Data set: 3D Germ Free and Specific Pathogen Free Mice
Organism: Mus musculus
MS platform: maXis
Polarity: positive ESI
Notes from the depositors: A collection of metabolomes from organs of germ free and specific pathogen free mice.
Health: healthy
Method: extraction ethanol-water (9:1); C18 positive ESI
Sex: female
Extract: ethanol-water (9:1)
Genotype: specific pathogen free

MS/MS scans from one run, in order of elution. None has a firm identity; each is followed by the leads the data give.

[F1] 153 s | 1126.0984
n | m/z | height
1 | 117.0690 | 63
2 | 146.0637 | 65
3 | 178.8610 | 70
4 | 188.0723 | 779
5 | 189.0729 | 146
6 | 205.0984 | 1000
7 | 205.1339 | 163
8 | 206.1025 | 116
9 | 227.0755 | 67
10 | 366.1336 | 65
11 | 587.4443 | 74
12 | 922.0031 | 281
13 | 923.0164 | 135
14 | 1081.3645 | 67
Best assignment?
Mass differences fit C8H13NO5 to 923.0164. Small ions: 117.0690 C9H9+.

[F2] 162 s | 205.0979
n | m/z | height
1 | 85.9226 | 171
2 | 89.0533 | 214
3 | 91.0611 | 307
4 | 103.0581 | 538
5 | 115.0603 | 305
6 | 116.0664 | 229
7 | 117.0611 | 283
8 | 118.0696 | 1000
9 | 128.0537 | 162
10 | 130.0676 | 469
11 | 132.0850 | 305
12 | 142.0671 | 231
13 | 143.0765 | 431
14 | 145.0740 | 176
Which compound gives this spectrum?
Tentative composition C11H13N2O2+. Much of the strong signal is not assigned to this ion.

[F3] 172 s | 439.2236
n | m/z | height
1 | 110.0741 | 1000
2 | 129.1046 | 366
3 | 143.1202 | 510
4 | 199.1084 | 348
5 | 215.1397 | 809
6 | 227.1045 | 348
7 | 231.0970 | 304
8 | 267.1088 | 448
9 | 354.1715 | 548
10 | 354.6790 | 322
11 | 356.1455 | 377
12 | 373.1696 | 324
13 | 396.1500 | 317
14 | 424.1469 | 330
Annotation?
Unassigned.

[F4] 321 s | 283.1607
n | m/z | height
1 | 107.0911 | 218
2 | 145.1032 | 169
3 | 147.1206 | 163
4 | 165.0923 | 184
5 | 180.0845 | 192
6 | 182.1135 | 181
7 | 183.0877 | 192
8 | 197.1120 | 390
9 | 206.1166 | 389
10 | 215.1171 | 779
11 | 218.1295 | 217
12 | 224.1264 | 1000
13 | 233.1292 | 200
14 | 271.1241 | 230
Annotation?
Unknown.
